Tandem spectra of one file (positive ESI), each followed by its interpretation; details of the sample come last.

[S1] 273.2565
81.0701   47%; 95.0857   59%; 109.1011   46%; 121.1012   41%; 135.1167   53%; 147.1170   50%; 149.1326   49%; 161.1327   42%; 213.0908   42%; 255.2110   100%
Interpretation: Composition C20H33+; not identified further. Retention time: 21 s.
Annotated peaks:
  161.1327: C12H17+
  149.1326: C11H17+
  147.1170: C11H15+
  135.1167: C10H15+
  109.1011: C8H13+
  95.0857: C7H11+
  81.0701: C6H9+

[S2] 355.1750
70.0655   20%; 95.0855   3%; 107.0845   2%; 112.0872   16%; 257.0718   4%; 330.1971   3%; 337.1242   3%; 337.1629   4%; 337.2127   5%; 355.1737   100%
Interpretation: By mass alone: 95.0855 C7H11+, 70.0655 C4H8N+. Ranked ion formulas (unconfirmed): C19H23N4O3+ 0.13. Retention time: 97 s.

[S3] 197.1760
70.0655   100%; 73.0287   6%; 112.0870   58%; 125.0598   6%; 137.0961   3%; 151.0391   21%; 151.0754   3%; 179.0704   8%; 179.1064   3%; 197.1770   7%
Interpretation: Best ion formula, uncertain: C10H21N4+. Retention time: 115 s.
Annotated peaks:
  197.1770: precursor
  112.0870: C5H10N3+ loss of C5H11N
  70.0655: C4H8N+

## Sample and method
Sample origin: Homo sapiens
Acquired on: Q Exactive
Method: C18 positive ESI, Q Exactive
Material: anal region
Extract: ethanol-water (9:1)
Clinical group: healthy
Project: Amerindians UrbanizationGradient
